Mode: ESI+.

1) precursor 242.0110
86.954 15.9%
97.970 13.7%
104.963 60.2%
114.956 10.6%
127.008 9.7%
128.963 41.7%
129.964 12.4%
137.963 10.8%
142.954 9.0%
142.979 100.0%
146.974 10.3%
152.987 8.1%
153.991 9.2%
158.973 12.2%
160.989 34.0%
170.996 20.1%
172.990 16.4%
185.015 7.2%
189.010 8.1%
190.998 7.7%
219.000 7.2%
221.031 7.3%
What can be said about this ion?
Likely inorganic or metal-containing ion. Confidence 0.80. Eluted at 103 s.
